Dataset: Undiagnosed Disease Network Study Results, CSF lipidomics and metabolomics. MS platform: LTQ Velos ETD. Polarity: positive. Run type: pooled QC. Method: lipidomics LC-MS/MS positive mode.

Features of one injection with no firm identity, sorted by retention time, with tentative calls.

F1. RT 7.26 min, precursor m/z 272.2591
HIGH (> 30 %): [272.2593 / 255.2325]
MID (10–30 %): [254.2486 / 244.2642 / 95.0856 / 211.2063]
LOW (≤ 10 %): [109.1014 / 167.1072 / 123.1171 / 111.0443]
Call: C16H34NO2+; most likely C16H33NO2 as [M+H]+. No structure assigned. Class: Organonitrogen compounds.
Peak assignments: 272.2593: precursor; 255.2325: C16H31O2+; 254.2486: C16H32NO+; 244.2642: C15H34NO+; 211.2063: C14H27O+; 123.1171: C9H15+; 109.1014: C8H13+; 95.0856: C7H11+
Candidates for C16H33NO2 [M+H]+, with the chance of each: Myristoyl Ethanolamide, CCCCCCCCCCCCCC(=O)NCCO: 0.17; none of these: 0.83

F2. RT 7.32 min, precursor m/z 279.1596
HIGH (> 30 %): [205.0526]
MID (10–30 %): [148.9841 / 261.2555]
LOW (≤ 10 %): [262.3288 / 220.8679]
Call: Composition C16H23O4+; not identified further. This scan alone may not settle the call. Much of the strong signal is not assigned to this ion.

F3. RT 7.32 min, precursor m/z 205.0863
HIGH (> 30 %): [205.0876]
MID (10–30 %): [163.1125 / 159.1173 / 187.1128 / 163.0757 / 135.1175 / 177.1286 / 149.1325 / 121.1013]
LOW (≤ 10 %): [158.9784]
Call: Tentative composition C12H13O3+. This scan alone may not settle the call.

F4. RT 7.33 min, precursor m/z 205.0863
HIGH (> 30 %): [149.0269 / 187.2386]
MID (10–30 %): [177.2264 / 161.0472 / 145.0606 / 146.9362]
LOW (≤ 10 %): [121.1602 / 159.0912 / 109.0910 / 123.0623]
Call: Composition C12H13O3+; not identified further. This scan alone may not settle the call. Much of the strong signal is not assigned to this ion.

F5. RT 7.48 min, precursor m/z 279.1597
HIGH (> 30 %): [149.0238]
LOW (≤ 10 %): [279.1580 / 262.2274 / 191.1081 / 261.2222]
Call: [M+H]+ of C16H22O4; a weak lead is Dibutyl phthalate, CCCCOC(=O)c1ccccc1C(=O)OCCCC or something close to it. Class: Benzene and substituted derivatives.
Peak assignments: 279.1580: precursor; 149.0238: C8H5O3+
Candidates for C16H22O4 [M+H]+, with the chance of each: Dibutyl phthalate, CCCCOC(=O)c1ccccc1C(=O)OCCCC: 0.51; Diisobutyl phthalate, CC(C)COC(=O)c1ccccc1C(=O)OCC(C)C: 0.07; MEHP, CCCCC(CC)COC(=O)c1ccccc1C(=O)O: 0.05; none of these: 0.37

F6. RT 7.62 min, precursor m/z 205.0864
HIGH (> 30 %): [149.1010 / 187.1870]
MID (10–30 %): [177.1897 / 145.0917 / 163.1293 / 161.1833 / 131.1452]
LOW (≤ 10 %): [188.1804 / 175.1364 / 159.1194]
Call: Tentative composition C12H13O3+. This scan alone may not settle the call. Much of the strong signal is not assigned to this ion.

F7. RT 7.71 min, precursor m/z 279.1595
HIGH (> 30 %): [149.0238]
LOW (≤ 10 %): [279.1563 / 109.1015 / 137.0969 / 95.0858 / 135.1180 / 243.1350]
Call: [M+H]+ of C16H22O4; a weak lead is Dibutyl phthalate, CCCCOC(=O)c1ccccc1C(=O)OCCCC or something close to it. Class: Benzene and substituted derivatives.
Peak assignments: 149.0238: C8H5O3+
Candidates for C16H22O4 [M+H]+, with the chance of each: Dibutyl phthalate, CCCCOC(=O)c1ccccc1C(=O)OCCCC: 0.51; Diisobutyl phthalate, CC(C)COC(=O)c1ccccc1C(=O)OCC(C)C: 0.07; MEHP, CCCCC(CC)COC(=O)c1ccccc1C(=O)O: 0.05; none of these: 0.37

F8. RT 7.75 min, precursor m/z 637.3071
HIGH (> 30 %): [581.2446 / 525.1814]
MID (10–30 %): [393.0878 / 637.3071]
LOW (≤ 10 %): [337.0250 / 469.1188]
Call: Candidate ion formulas, none certain: C29H49O15+ 0.88. Top candidate: [M+H]+ of C29H48O15. Assuming C29H49O15+: fragment formulas: 581.2446 C25H41O15+, 525.1814 C21H33O15+, 469.1188 C17H25O15+, 393.0878 C11H21O15+, 337.0250 C7H13O15+. Precursor loses C4H8 to 581.2446.

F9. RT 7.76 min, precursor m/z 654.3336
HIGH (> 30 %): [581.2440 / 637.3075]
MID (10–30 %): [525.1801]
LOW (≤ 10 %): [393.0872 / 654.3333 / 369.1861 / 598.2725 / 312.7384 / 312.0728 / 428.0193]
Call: Tentative composition C33H54NO8P2+.
Peak assignments: 654.3333: precursor; 637.3075: C33H51O8P2+; 598.2725: C29H46NO8P2+; 581.2440: C29H43O8P2+; 525.1801: C25H35O8P2+; 393.0872: C15H23O8P2+
Candidates for C33H50O8P2 [M+NH4]+, with the chance of each: CC(C)(C)c1ccc(OP2(=O)OCC3(CO2)COP(=O)(Oc2ccc(C(C)(C)C)cc2C(C)(C)C)OC3)c(C(C)(C)C)c1: 0.33; none of these: 0.67

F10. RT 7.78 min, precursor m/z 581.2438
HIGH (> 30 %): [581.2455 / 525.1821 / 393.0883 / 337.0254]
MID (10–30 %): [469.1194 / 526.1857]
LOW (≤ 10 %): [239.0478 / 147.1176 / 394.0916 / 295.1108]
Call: Candidate ion formulas, none certain: C30H37N4O6S+ 0.08. Precursor loses C4H8 to 525.1821. Small ions: 147.1176 C11H15+.

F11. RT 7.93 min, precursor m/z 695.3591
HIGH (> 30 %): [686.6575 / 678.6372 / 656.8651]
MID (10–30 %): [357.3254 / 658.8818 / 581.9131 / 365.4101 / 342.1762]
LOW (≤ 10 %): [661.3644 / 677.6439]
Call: Tentative composition C35H57N2O8P2+. This ion alone may not settle the call. Much of the strong signal is not assigned to this ion.

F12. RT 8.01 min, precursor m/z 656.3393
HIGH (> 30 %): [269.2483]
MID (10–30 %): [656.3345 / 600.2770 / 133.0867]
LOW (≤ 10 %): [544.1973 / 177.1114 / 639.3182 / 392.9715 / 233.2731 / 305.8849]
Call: Precursor loses C4H8 to 600.2770. Small ions: 133.0867 C6H13O3+.

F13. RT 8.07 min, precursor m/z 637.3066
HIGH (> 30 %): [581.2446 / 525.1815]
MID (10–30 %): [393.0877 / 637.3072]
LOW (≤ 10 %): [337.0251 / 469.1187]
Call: Tentative composition C33H51O8P2+. This ion alone may not settle the call.
Peak assignments: 637.3072: precursor; 581.2446: C29H43O8P2+; 525.1815: C25H35O8P2+; 469.1187: C21H27O8P2+; 393.0877: C15H23O8P2+; 337.0251: C11H15O8P2+

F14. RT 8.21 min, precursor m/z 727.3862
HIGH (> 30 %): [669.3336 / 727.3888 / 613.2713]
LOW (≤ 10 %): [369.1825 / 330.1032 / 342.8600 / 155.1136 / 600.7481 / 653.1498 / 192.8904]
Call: Candidate ion formulas, none certain: C32H59N2O16+ 0.09.

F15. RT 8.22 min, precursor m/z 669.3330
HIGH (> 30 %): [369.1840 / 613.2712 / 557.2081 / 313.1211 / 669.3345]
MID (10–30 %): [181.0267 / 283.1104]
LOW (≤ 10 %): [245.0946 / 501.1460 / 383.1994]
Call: Candidate ion formulas, none certain: C34H55O9P2+ 0.20. Precursor loses C4H8 to 613.2712.

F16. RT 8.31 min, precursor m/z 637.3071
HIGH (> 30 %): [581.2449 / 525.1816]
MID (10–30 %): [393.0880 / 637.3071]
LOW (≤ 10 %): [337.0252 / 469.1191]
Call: Candidate ion formulas, none certain: C29H49O15+ 0.88. Top candidate: [M+H]+ of C29H48O15. Assuming C29H49O15+: main product ions: 581.2449 C25H41O15+, 525.1816 C21H33O15+, 469.1191 C17H25O15+, 393.0880 C11H21O15+, 337.0252 C7H13O15+. Precursor loses C4H8 to 581.2449.

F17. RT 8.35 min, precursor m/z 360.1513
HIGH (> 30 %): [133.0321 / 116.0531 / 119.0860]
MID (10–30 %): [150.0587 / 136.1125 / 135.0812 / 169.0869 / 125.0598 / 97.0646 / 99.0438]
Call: Candidate ion formulas, none certain: C15H27N3O3PS+ 0.30. Small ions: 136.1125 C9H14N+, 135.0812 C9H11O+, 125.0598 C7H9O2+, 119.0860 C9H11+.

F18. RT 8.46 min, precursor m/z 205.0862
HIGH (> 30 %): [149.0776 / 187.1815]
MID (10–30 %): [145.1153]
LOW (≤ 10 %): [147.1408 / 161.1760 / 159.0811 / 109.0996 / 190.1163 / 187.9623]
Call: Tentative composition C12H13O3+. This scan alone may not settle the call. Much of the strong signal is not assigned to this ion.

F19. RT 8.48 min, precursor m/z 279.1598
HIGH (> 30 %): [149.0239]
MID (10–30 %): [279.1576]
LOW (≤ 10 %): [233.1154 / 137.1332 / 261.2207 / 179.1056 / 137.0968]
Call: C16H23O4+; most likely C16H22O4 as [M+H]+. No structure assigned. This scan alone may not settle the call.
Peak assignments: 279.1576: precursor; 149.0239: C8H5O3+
Candidates for C16H22O4 [M+H]+, with the chance of each: Dibutyl phthalate, CCCCOC(=O)c1ccccc1C(=O)OCCCC: 0.26; Diisobutyl phthalate, CC(C)COC(=O)c1ccccc1C(=O)OCC(C)C: 0.07; Octyl hydrogen phthalate, CCCCCCCCOC(=O)c1ccccc1C(=O)O: 0.05; none of these: 0.62

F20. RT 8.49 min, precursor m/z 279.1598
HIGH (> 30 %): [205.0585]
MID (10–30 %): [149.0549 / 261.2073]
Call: Composition C16H23O4+; not identified further. This scan alone may not settle the call. Much of the strong signal is not assigned to this ion.

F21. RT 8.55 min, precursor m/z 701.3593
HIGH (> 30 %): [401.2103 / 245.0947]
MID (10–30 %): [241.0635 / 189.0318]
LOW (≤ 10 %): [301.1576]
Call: Tentative composition C35H59O10P2+.
Peak assignments: 401.2103: C20H34O6P+; 245.0947: C11H18O4P+; 241.0635: C11H14O4P+; 189.0318: C7H10O4P+

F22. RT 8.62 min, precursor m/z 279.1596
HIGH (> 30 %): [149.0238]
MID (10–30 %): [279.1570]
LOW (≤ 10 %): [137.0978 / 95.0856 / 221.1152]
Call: [M+H]+ of C16H22O4; a weak lead is Dibutyl phthalate, CCCCOC(=O)c1ccccc1C(=O)OCCCC or something close to it. Class: Benzene and substituted derivatives.
Peak assignments: 279.1570: precursor; 149.0238: C8H5O3+
Candidates for C16H22O4 [M+H]+, with the chance of each: Dibutyl phthalate, CCCCOC(=O)c1ccccc1C(=O)OCCCC: 0.51; Diisobutyl phthalate, CC(C)COC(=O)c1ccccc1C(=O)OCC(C)C: 0.07; MEHP, CCCCC(CC)COC(=O)c1ccccc1C(=O)O: 0.05; none of these: 0.37

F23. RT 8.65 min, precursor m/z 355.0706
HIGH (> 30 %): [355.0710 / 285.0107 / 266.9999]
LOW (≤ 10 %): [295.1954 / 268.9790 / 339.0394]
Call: Reads as siloxane background ion.

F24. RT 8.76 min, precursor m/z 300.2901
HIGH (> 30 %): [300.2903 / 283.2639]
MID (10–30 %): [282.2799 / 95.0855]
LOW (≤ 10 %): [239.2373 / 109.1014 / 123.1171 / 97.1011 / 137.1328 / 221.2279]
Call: Likely Palmitoylethanolamide, CCCCCCCCCCCCCCCC(=O)NCCO or a close isomer (C18H37NO2, [M+H]+). Class: Organonitrogen compounds.
Peak assignments: 300.2903: precursor; 283.2639: C18H35O2+; 282.2799: C18H36NO+; 239.2373: C16H31O+; 123.1171: C9H15+; 109.1014: C8H13+; 95.0855: C7H11+
Candidates for C18H37NO2 [M+H]+, with the chance of each: Palmitoylethanolamide, CCCCCCCCCCCCCCCC(=O)NCCO: 0.75; 2-aminoethyl hexadecanoate, CCCCCCCCCCCCCCCC(=O)OCCN: 0.04; none of these: 0.21

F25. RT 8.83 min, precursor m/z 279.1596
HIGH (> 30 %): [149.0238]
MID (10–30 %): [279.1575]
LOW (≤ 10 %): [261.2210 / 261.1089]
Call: [M+H]+ of C16H22O4; a weak lead is Dibutyl phthalate, CCCCOC(=O)c1ccccc1C(=O)OCCCC or something close to it. Class: Benzene and substituted derivatives.
Peak assignments: 279.1575: precursor; 149.0238: C8H5O3+
Candidates for C16H22O4 [M+H]+, with the chance of each: Dibutyl phthalate, CCCCOC(=O)c1ccccc1C(=O)OCCCC: 0.51; Diisobutyl phthalate, CC(C)COC(=O)c1ccccc1C(=O)OCC(C)C: 0.07; MEHP, CCCCC(CC)COC(=O)c1ccccc1C(=O)O: 0.05; none of these: 0.37

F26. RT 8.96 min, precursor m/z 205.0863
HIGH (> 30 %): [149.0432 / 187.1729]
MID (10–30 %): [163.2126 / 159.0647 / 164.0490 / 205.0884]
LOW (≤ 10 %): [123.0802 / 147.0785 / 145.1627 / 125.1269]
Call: Tentative composition C12H13O3+. This scan alone may not settle the call. Much of the strong signal is not assigned to this ion.

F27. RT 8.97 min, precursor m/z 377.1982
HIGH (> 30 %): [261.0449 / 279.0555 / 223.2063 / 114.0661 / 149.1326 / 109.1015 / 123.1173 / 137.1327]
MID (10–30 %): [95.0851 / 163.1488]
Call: Small ions: 163.1488 C12H19+, 149.1326 C11H17+, 137.1327 C10H17+, 123.1173 C9H15+, 114.0661 C4H8N3O+, 109.1015 C8H13+.

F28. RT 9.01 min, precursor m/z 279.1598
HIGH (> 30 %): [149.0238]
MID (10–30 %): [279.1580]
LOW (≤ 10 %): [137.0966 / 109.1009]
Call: [M+H]+ of C16H22O4; a weak lead is Dibutyl phthalate, CCCCOC(=O)c1ccccc1C(=O)OCCCC or something close to it. Class: Benzene and substituted derivatives.
Peak assignments: 279.1580: precursor; 149.0238: C8H5O3+
Candidates for C16H22O4 [M+H]+, with the chance of each: Dibutyl phthalate, CCCCOC(=O)c1ccccc1C(=O)OCCCC: 0.52; Diisobutyl phthalate, CC(C)COC(=O)c1ccccc1C(=O)OCC(C)C: 0.07; MEHP, CCCCC(CC)COC(=O)c1ccccc1C(=O)O: 0.05; none of these: 0.36

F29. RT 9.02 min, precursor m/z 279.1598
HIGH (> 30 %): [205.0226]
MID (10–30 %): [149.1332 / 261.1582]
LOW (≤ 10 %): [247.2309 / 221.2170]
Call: Tentative composition C16H23O4+. This scan alone may not settle the call. Much of the strong signal is not assigned to this ion.

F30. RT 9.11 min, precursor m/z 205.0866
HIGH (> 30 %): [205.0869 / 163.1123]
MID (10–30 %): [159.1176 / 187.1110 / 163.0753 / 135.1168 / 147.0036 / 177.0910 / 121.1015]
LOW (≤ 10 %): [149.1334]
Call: Tentative composition C12H13O3+. This scan alone may not settle the call.

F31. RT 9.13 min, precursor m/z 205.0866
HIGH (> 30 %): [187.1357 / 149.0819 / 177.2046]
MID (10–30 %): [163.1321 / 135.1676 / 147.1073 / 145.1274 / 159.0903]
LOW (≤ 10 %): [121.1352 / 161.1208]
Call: Tentative composition C12H13O3+. This scan alone may not settle the call. Much of the strong signal is not assigned to this ion.

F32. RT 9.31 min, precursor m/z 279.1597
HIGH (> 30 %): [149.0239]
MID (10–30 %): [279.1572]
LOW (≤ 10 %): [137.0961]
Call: [M+H]+ of C16H22O4; a weak lead is Dibutyl phthalate, CCCCOC(=O)c1ccccc1C(=O)OCCCC or something close to it. Class: Benzene and substituted derivatives.
Peak assignments: 279.1572: precursor; 149.0239: C8H5O3+
Candidates for C16H22O4 [M+H]+, with the chance of each: Dibutyl phthalate, CCCCOC(=O)c1ccccc1C(=O)OCCCC: 0.51; Diisobutyl phthalate, CC(C)COC(=O)c1ccccc1C(=O)OCC(C)C: 0.07; MEHP, CCCCC(CC)COC(=O)c1ccccc1C(=O)O: 0.05; none of these: 0.37

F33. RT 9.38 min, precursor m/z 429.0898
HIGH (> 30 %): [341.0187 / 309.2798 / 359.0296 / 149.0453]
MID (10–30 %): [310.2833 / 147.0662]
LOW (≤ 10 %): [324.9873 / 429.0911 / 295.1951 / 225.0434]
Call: Reads as siloxane background ion.

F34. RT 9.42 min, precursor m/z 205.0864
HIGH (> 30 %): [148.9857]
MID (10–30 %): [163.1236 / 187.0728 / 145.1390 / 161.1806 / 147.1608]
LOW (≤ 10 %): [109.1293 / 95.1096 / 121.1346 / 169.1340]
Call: Tentative composition C12H13O3+. This scan alone may not settle the call. Much of the strong signal is not assigned to this ion.
